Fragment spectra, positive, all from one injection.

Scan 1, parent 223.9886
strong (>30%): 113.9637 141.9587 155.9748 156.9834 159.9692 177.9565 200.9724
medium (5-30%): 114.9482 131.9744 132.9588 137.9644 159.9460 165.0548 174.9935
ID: Reads as inorganic or metal-containing ion. Retention 0.4 min.

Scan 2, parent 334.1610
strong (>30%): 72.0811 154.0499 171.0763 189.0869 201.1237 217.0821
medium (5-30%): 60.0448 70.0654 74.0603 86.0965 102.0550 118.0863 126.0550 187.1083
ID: [M+H]+ of C13H23N3O7; a weak lead is Ser-Glu-Val, CC(C)C(NC(=O)C(CCC(=O)O)NC(=O)C(N)CO)C(=O)O or something close to it. Retention 0.4 min.
Assigned peaks: 217.0821 C8H13N2O5+ loss of C5H11NO2 | 201.1237 C9H17N2O3+ loss of C4H7NO4 | 189.0869 C7H13N2O4+ loss of C6H11NO3 | 187.1083 C8H15N2O3+ loss of C5H9NO4 | 171.0763 C7H11N2O3+ loss of C6H13NO4 | 154.0499 C7H8NO3+ loss of C6H16N2O4 | 126.0550 C6H8NO2+ | 118.0863 C5H12NO2+ | 102.0550 C4H8NO2+ | 86.0965 C5H12N+ | 74.0603 C3H8NO+ | 72.0811 C4H10N+ | 70.0654 C4H8N+ | 60.0448 C2H6NO+
Possible structures for C13H23N3O7 [M+H]+ (probability): Ser-Glu-Val, CC(C)C(NC(=O)C(CCC(=O)O)NC(=O)C(N)CO)C(=O)O, p=23% | Asp-Thr-Val, CC(C)C(NC(=O)C(NC(=O)C(N)CC(=O)O)C(C)O)C(=O)O, p=4% | not listed, p=73%

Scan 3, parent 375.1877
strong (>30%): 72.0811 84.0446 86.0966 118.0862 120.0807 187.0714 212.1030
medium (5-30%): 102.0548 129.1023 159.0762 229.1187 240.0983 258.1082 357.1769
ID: [M+H]+ of C15H26N4O7; a weak lead is Gln-Val-Glu, CC(C)C(NC(=O)C(N)CCC(N)=O)C(=O)NC(CCC(=O)O)C(=O)O or something close to it. Retention 0.5 min.
Assigned peaks: 357.1769 C15H25N4O6+ loss of H2O | 258.1082 C10H16N3O5+ loss of C5H11NO2 | 240.0983 C10H14N3O4+ loss of C5H13NO3 | 229.1187 C10H17N2O4+ loss of C5H10N2O3 | 212.1030 C9H14N3O3+ loss of C6H13NO4 | 187.0714 C7H11N2O4+ loss of C8H16N2O3 | 159.0762 C6H11N2O3+ | 129.1023 C6H13N2O+ | 120.0807 C8H10N+ | 118.0862 C5H12NO2+ | 102.0548 C4H8NO2+ | 86.0966 C5H12N+ | 84.0446 C4H6NO+ | 72.0811 C4H10N+

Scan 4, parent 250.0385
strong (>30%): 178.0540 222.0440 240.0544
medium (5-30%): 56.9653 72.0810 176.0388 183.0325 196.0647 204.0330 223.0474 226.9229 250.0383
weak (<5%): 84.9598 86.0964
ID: Probably not a sample metabolite as such: calcium adduct ion, CaC10H12NO4+. Retention 0.5 min.

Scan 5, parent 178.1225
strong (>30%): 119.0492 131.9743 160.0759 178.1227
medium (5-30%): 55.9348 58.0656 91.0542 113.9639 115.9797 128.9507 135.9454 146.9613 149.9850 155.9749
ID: Ion formula probably C11H16NO+. Retention 0.5 min.

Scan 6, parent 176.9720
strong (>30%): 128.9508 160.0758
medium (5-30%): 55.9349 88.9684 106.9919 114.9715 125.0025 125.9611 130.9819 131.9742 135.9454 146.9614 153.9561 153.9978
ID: Probably not a sample metabolite as such: iron adduct ion, FeC3H7NO4+. Retention 0.5 min.

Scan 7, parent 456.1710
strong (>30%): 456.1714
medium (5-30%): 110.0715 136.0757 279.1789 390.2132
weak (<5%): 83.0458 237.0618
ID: Ion C17H31N5NaO4S2+, likely [M+Na]+ of C17H31N5O4S2; structure open. Another ion of the same compound would help confirm this. Retention 0.5 min.
Assigned peaks: 456.1714 C17H31N5NaO4S2+ precursor | 279.1789 C12H24N4NaO2+ loss of C5H7NO2S2 | 136.0757 C8H10NO+ | 110.0715 C5H8N3+

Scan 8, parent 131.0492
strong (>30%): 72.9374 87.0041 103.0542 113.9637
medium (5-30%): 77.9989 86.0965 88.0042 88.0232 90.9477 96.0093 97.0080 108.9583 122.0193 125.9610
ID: Mass differences fit CO to 103.0542. By mass alone: 103.0542 C8H7+. No formula scored well. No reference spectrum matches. Retention 0.5 min.

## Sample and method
Organism or sample type: Mus musculus
Acquired on: Q Exactive
Preparation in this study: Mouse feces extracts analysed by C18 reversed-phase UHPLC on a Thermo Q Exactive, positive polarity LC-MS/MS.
Run details: genotype: Fpr1 knockout; medium: high-fat diet; material: feces
Dataset: SEED - Fpr1
Accession: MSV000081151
